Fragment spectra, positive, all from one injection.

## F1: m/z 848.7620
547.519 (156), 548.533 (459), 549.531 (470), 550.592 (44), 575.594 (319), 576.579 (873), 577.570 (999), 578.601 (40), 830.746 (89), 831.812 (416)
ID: Ion formula C53H102NO6+; adduct and structure open. A better scan would help confirm this. RT 4128 s.

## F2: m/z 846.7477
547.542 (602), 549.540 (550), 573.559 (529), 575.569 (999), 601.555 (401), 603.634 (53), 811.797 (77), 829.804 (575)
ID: Tentative composition C53H100NO6+. RT 4138 s.

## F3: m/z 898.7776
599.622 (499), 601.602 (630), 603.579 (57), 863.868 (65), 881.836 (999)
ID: Tentative composition C57H104NO6+. A better scan would help confirm this. RT 4155 s.

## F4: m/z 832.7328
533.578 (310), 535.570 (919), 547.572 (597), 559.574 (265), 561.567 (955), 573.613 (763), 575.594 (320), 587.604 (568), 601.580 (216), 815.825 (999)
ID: Tentative composition C52H98NO6+. RT 4115 s.

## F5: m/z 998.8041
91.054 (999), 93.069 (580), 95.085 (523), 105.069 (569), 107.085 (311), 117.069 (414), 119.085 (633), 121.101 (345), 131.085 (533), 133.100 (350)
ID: Tentative composition C65H106NO6+. The selected precursor is its M+2 isotope peak. Estimated probability 0.51. RT 4102 s.

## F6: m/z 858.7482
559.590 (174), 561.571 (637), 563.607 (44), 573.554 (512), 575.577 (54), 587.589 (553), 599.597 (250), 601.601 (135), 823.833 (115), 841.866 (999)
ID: Tentative composition C54H100NO6+. RT 4119 s.

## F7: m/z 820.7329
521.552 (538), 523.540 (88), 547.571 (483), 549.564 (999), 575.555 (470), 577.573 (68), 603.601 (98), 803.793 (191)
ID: Tentative composition C51H98NO6+. RT 4130 s.

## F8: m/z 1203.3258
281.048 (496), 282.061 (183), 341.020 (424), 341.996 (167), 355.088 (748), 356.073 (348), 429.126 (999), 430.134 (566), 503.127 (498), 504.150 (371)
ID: Likely siloxane background ion. A better scan would help confirm this. Estimated probability 0.93. RT 4131 s.

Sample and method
Source: Mus musculus
Acquired on: LTQ Orbitrap Velos Pro
Preparation in this study: Lung homogenized in ammonium bicarbonate; MPLEx chloroform/methanol extraction, lipid (organic) phase analysed by LC-MS/MS on LTQ Orbitrap Velos Pro, positive mode.
Time: 7 days
Method: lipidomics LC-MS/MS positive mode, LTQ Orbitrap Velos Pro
Material: lung
Title: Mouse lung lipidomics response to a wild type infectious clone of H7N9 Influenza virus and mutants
Keywords: omics, lipidomics, H7N9
Repository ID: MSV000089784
